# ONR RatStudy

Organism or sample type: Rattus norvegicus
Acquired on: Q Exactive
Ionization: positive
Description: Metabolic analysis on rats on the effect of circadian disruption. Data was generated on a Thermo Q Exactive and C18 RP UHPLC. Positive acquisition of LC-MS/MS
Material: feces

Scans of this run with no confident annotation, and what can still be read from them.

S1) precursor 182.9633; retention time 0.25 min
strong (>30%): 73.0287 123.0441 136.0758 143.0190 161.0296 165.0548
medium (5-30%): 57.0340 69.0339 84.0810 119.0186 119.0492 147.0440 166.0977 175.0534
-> Unknown.

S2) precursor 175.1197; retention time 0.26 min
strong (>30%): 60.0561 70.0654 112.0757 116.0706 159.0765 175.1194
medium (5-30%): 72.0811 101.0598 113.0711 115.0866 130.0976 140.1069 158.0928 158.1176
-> [M+H]+ of C6H14N4O2, probably Arginine, NC(N)=NCCCC(N)C(=O)O. Class: Carboxylic acids and derivatives. (p = 0.88).
Chance of each structure for C6H14N4O2 [M+H]+: Arginine, NC(N)=NCCCC(N)C(=O)O, p=0.88; other, p=0.12
Peak formulas, by exact mass: 70.0654: C4H8N+; 72.0811: C4H10N+; 113.0711: C5H9N2O+ (CH6N2O lost); 115.0866: C5H11N2O+ (CH4N2O lost); 116.0706: C5H10NO2+ from *CCCC(N)C(=O)O; 130.0976: C5H12N3O+ (CH3NO lost); 158.0928: C6H12N3O2+ (NH3 lost); 175.1194: C6H15N4O2+ (precursor)

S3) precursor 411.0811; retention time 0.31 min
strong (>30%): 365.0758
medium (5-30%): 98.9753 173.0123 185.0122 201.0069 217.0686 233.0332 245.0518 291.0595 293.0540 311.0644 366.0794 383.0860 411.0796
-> Losses from the precursor: CO to 383.0860, CH2O2 to 365.0758.

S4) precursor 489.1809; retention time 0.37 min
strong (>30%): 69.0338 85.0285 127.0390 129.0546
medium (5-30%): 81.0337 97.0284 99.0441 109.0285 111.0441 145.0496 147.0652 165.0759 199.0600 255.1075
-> Losses from the precursor: C12H20O10 to 165.0759. By mass alone: 85.0285 C4H5O2+.

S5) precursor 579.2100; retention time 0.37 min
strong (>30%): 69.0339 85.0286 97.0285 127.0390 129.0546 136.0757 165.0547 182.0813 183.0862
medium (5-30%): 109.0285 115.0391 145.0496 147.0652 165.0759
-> Ion C21H39O18+, likely [M+H]+ of C21H38O18; structure open. (p = 0.93).
Peak formulas, by exact mass: 69.0339: C4H5O+; 85.0286: C4H5O2+; 97.0285: C5H5O2+; 109.0285: C6H5O2+; 115.0391: C5H7O3+; 127.0390: C6H7O3+; 129.0546: C6H9O3+; 145.0496: C6H9O4+; 147.0652: C6H11O4+; 165.0547: C9H9O3+; 165.0759: C6H13O5+; 183.0862: C6H15O6+

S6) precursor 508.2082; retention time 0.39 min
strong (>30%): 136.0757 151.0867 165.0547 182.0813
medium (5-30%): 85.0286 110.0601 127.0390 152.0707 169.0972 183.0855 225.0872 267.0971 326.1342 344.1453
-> By mass alone: 85.0286 C4H5O2+.

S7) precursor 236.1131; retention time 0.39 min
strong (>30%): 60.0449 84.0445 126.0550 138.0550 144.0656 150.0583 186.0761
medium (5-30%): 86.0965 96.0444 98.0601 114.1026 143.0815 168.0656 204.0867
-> [M+H]+ of C9H17NO6; probably Methyl 2-acetamido-2-deoxy-glucopyranoside, COC1OC(CO)C(O)C(O)C1NC(C)=O or a near isomer. Class: Organooxygen compounds. (p = 0.81).
Chance of each structure for C9H17NO6 [M+H]+: Methyl 2-acetamido-2-deoxy-glucopyranoside, COC1OC(CO)C(O)C(O)C1NC(C)=O, p=0.29; COC1OC(CO)C(O)C(NC(C)=O)C1O, p=0.04; COC1OC(C(O)CO)C(O)C1NC(C)=O, p=0.03; other, p=0.64
Peak formulas, by exact mass: 60.0449: C2H6NO+; 84.0445: C4H6NO+; 86.0965: C5H12N+; 96.0444: C5H6NO+; 98.0601: C5H8NO+; 126.0550: C6H8NO2+; 138.0550: C7H8NO2+ (C2H10O4 lost); 144.0656: C6H10NO3+ (C3H8O3 lost); 168.0656: C8H10NO3+ (CH8O3 lost); 186.0761: C8H12NO4+ (CH6O2 lost); 204.0867: C8H14NO5+ (CH4O lost)

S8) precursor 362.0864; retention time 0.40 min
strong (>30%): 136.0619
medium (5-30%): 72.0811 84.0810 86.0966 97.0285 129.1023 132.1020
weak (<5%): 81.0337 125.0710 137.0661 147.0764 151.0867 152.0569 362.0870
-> Ion C11H17N5O7P+, likely [M+H]+ of C11H16N5O7P; structure open. (p = 0.95).
Chance of each structure for C11H16N5O7P [M+H]+: COP(=O)(O)OCC1OC(n2cnc3c(N)ncnc32)C(O)C1O, p=0.21; 2'-O-methyladenosine 5'-monophosphate, COC1C(O)C(COP(=O)(O)O)OC1n1cnc2c(N)ncnc21, p=0.04; other, p=0.75
Peak formulas, by exact mass: 72.0811: C4H10N+; 84.0810: C5H10N+; 86.0966: C5H12N+; 97.0285: C5H5O2+; 129.1023: C6H13N2O+; 132.1020: C6H14NO2+; 136.0619: C5H6N5+; 152.0569: C5H6N5O+; 362.0870: C11H17N5O7P+ (precursor)

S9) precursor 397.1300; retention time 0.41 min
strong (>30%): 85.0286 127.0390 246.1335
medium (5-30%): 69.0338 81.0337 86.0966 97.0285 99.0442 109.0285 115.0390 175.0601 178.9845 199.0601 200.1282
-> By mass alone: 115.0390 C5H7O3+, 86.0966 C5H12N+, 85.0286 C4H5O2+.

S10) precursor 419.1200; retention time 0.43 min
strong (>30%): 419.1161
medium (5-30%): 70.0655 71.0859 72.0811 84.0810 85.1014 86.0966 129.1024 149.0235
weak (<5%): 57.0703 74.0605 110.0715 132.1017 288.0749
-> By mass alone: 86.0966 C5H12N+, 85.1014 C6H13+, 84.0810 C5H10N+, 74.0605 C3H8NO+, 72.0811 C4H10N+, 71.0859 C5H11+, 70.0655 C4H8N+, 57.0703 C4H9+. Formula candidates: C18H19N4O8+ 0.17.

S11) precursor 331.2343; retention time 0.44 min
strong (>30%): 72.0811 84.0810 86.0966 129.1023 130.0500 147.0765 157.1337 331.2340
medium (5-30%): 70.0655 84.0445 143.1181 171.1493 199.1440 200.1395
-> [M+H]+ of C15H30N4O4; a weak lead is Lys-Ala-Leu, CC(C)CC(NC(=O)C(C)NC(=O)C(N)CCCCN)C(=O)O or something close to it. Class: Polypeptides. (p = 0.52).
Chance of each structure for C15H30N4O4 [M+H]+: Lys-Ala-Ile, CCC(C)C(NC(=O)C(C)NC(=O)C(N)CCCCN)C(=O)O, p=0.30; Lys-Ala-Leu, CC(C)CC(NC(=O)C(C)NC(=O)C(N)CCCCN)C(=O)O, p=0.12; Lys-Ile-Ala, CCC(C)C(NC(=O)C(N)CCCCN)C(=O)NC(C)C(=O)O, p=0.05; other, p=0.53
Peak formulas, by exact mass: 70.0655: C4H8N+; 72.0811: C4H10N+; 84.0445: C4H6NO+; 84.0810: C5H10N+; 86.0966: C5H12N+; 129.1023: C6H13N2O+; 130.0500: C5H8NO3+; 143.1181: C7H15N2O+; 147.0765: C5H11N2O3+; 157.1337: C8H17N2O+; 171.1493: C9H19N2O+; 199.1440: C10H19N2O2+; 200.1395: C9H18N3O2+; 331.2340: C15H31N4O4+ (precursor)

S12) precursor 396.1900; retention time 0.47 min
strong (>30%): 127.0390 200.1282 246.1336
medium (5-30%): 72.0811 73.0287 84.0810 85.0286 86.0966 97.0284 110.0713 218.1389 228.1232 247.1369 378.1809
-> Ion C16H30NO10+, likely [M+H]+ of C16H29NO10; structure open. (p = 0.73).
Peak formulas, by exact mass: 72.0811: C4H10N+; 73.0287: C3H5O2+; 84.0810: C5H10N+; 85.0286: C4H5O2+; 86.0966: C5H12N+; 97.0284: C5H5O2+; 127.0390: C6H7O3+; 200.1282: C10H18NO3+; 218.1389: C10H20NO4+; 228.1232: C11H18NO4+; 246.1336: C11H20NO5+

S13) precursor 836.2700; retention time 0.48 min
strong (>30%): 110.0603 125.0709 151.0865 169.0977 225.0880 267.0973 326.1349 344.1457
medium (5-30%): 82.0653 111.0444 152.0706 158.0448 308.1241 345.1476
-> By mass alone: 82.0653 C5H8N+.

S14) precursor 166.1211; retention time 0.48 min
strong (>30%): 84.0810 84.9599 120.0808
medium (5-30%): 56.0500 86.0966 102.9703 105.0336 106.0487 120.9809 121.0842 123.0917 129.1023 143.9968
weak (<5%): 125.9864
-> By mass alone: 123.0917 C7H11N2+, 120.0808 C8H10N+, 86.0966 C5H12N+, 84.0810 C5H10N+, 56.0500 C3H6N+.

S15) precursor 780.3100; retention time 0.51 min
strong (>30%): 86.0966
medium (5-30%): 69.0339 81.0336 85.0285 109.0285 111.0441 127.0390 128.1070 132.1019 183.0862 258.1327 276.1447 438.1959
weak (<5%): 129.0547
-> By mass alone: 86.0966 C5H12N+, 85.0285 C4H5O2+, 69.0339 C4H5O+.

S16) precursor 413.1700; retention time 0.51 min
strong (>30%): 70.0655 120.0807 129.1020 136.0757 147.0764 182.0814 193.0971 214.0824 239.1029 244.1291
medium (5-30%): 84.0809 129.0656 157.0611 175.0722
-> Formula candidates: C22H25N2O6+ 0.80. The first would be C22H24N2O6 as [M+H]+. If C22H25N2O6+: fragment formulas: 239.1029 C11H15N2O4+, 193.0971 C10H13N2O2+, 182.0814 C9H12NO3+, 175.0722 C6H11N2O4+, 157.0611 C6H9N2O3+, 147.0764 C5H11N2O3+, 136.0757 C8H10NO+, 129.1020 C6H13N2O+, 129.0656 C5H9N2O2+, 120.0807 C8H10N+, 84.0809 C5H10N+, 70.0655 C4H8N+.

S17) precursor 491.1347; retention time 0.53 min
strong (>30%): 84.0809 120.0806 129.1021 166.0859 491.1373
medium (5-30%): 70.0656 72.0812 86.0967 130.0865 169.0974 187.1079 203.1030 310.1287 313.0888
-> By mass alone: 120.0806 C8H10N+, 86.0967 C5H12N+, 84.0809 C5H10N+, 72.0812 C4H10N+, 70.0656 C4H8N+.

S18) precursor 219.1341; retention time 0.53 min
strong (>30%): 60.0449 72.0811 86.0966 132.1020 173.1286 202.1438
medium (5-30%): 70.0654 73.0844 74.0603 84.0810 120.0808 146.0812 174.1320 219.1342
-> [M+H]+ of C9H18N2O4; a weak lead is Serylleucine, CC(C)CC(NC(=O)C(N)CO)C(=O)O or something close to it. Class: Carboxylic acids and derivatives. (p = 0.61).
Chance of each structure for C9H18N2O4 [M+H]+: Serylleucine, CC(C)CC(NC(=O)C(N)CO)C(=O)O, p=0.19; Ser-Ile, CCC(C)C(NC(=O)C(N)CO)C(=O)O, p=0.19; other, p=0.62
Peak formulas, by exact mass: 60.0449: C2H6NO+; 70.0654: C4H8N+; 72.0811: C4H10N+; 74.0603: C3H8NO+; 84.0810: C5H10N+; 86.0966: C5H12N+; 120.0808: C8H10N+ (CH9NO4 lost); 132.1020: C6H14NO2+ (C3H5NO2 lost); 146.0812: C6H12NO3+ (C3H7NO lost); 173.1286: C8H17N2O2+ (CH2O2 lost); 219.1342: C9H19N2O4+ (precursor)

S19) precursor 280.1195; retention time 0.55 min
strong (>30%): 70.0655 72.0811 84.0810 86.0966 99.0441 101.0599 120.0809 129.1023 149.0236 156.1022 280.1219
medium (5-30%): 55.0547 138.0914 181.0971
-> Ion formula probably C11H22NO5S+. (p = 0.64).
Peak formulas, by exact mass: 55.0547: C4H7+; 70.0655: C4H8N+; 72.0811: C4H10N+; 84.0810: C5H10N+; 86.0966: C5H12N+; 99.0441: C5H7O2+; 101.0599: C5H9O2+; 120.0809: C8H10N+; 138.0914: C8H12NO+; 149.0236: C8H5O3+; 156.1022: C8H14NO2+; 280.1219: C11H22NO5S+ (precursor)

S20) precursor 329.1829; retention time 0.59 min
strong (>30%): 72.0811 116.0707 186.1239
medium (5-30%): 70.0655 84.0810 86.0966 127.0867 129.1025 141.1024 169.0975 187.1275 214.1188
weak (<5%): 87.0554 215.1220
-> [M+H]+ of C14H24N4O5; a weak lead is Asn-Val-Pro, CC(C)C(NC(=O)C(N)CC(N)=O)C(=O)N1CCCC1C(=O)O or something close to it. Class: Carboxylic acids and derivatives. (p = 0.60).
Chance of each structure for C14H24N4O5 [M+H]+: Asn-Val-Pro, CC(C)C(NC(=O)C(N)CC(N)=O)C(=O)N1CCCC1C(=O)O, p=0.60; other, p=0.40
Peak formulas, by exact mass: 70.0655: C4H8N+; 72.0811: C4H10N+; 84.0810: C5H10N+; 86.0966: C5H12N+; 116.0707: C5H10NO2+; 127.0867: C6H11N2O+; 129.1025: C6H13N2O+; 141.1024: C7H13N2O+; 169.0975: C8H13N2O2+; 186.1239: C8H16N3O2+; 214.1188: C9H16N3O3+

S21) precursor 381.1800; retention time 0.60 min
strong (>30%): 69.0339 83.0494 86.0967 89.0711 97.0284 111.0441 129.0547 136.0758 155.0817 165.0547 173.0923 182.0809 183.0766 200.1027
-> Ion formula probably C22H25N2O4+. (p = 0.53).
Peak formulas, by exact mass: 69.0339: C4H5O+; 83.0494: C5H7O+; 86.0967: C5H12N+; 89.0711: C3H9N2O+; 97.0284: C5H5O2+; 111.0441: C6H7O2+; 129.0547: C6H9O3+; 136.0758: C8H10NO+; 155.0817: C7H11N2O2+; 165.0547: C9H9O3+; 173.0923: C7H13N2O3+; 182.0809: C9H12NO3+; 183.0766: C8H11N2O3+

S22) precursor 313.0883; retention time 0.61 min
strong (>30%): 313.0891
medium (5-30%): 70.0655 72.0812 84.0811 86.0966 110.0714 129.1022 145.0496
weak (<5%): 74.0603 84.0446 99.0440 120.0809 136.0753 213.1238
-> By mass alone: 86.0966 C5H12N+, 84.0811 C5H10N+, 84.0446 C4H6NO+, 74.0603 C3H8NO+, 72.0812 C4H10N+, 70.0655 C4H8N+.

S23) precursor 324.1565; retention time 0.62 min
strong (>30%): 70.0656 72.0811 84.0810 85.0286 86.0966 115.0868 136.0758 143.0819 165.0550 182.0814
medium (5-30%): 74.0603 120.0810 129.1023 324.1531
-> [M+H]+ of C15H21N3O5; a weak lead is Ala-Ala-Tyr, CC(N)C(=O)NC(C)C(=O)NC(Cc1ccc(O)cc1)C(=O)O or something close to it. (p = 0.61).
Chance of each structure for C15H21N3O5 [M+H]+: Ala-Ala-Tyr, CC(N)C(=O)NC(C)C(=O)NC(Cc1ccc(O)cc1)C(=O)O, p=0.61; other, p=0.39
Peak formulas, by exact mass: 70.0656: C4H8N+; 72.0811: C4H10N+; 74.0603: C3H8NO+; 84.0810: C5H10N+; 85.0286: C4H5O2+; 86.0966: C5H12N+; 115.0868: C5H11N2O+; 120.0810: C8H10N+; 129.1023: C6H13N2O+; 136.0758: C8H10NO+; 143.0819: C6H11N2O2+; 165.0550: C9H9O3+; 182.0814: C9H12NO3+; 324.1531: C15H22N3O5+ (precursor)

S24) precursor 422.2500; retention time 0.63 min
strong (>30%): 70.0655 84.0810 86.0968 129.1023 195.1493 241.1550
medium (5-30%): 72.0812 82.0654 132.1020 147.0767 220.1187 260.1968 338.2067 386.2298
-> Ion C18H36N3O8+, likely [M+H]+ of C18H35N3O8; structure open. Class: Carboxylic acids and derivatives. (p = 0.77).
Peak formulas, by exact mass: 70.0655: C4H8N+; 72.0812: C4H10N+; 82.0654: C5H8N+; 84.0810: C5H10N+; 86.0968: C5H12N+; 129.1023: C6H13N2O+; 132.1020: C6H14NO2+; 147.0767: C5H11N2O3+; 195.1493: C11H19N2O+; 220.1187: C9H18NO5+; 241.1550: C12H21N2O3+; 260.1968: C12H26N3O3+; 338.2067: C17H28N3O4+ (CH8O4 lost); 386.2298: C18H32N3O6+ (2 H2O lost)

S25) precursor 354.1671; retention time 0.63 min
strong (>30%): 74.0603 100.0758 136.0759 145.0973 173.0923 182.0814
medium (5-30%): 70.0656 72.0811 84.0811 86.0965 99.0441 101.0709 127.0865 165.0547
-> Ion formula probably C16H24N3O6+. This scan alone may not settle the call. (p = 0.64).
Chance of each structure for C16H23N3O6 [M+H]+: Thr-Ala-Tyr, CC(NC(=O)C(N)C(C)O)C(=O)NC(Cc1ccc(O)cc1)C(=O)O, p=0.06; Ala-Thr-Tyr, CC(N)C(=O)NC(C(=O)NC(Cc1ccc(O)cc1)C(=O)O)C(C)O, p=0.06; other, p=0.88
Peak formulas, by exact mass: 70.0656: C4H8N+; 72.0811: C4H10N+; 74.0603: C3H8NO+; 84.0811: C5H10N+; 86.0965: C5H12N+; 99.0441: C5H7O2+; 100.0758: C5H10NO+; 101.0709: C4H9N2O+; 127.0865: C6H11N2O+; 136.0759: C8H10NO+; 145.0973: C6H13N2O2+; 165.0547: C9H9O3+; 173.0923: C7H13N2O3+; 182.0814: C9H12NO3+

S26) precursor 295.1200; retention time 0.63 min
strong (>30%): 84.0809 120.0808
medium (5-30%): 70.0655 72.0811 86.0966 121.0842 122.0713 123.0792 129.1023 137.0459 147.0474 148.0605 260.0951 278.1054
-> By mass alone: 120.0808 C8H10N+, 86.0966 C5H12N+, 84.0809 C5H10N+, 72.0811 C4H10N+, 70.0655 C4H8N+.

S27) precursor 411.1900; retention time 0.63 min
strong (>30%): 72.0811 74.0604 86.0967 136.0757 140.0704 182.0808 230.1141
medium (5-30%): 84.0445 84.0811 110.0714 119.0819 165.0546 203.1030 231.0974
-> By mass alone: 86.0967 C5H12N+, 84.0811 C5H10N+, 84.0445 C4H6NO+, 74.0604 C3H8NO+, 72.0811 C4H10N+. Formula candidates: C23H27N2O5+ 0.33.

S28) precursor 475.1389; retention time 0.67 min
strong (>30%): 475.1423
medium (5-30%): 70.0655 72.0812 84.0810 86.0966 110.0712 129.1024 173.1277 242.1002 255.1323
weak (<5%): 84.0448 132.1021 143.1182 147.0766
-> By mass alone: 86.0966 C5H12N+, 84.0810 C5H10N+, 84.0448 C4H6NO+, 72.0812 C4H10N+, 70.0655 C4H8N+.

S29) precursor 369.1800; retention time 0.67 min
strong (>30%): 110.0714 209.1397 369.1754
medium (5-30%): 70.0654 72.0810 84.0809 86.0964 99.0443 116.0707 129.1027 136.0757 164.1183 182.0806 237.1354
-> By mass alone: 129.1027 C6H13N2O+, 116.0707 C5H10NO2+, 86.0964 C5H12N+, 84.0809 C5H10N+, 72.0810 C4H10N+, 70.0654 C4H8N+.
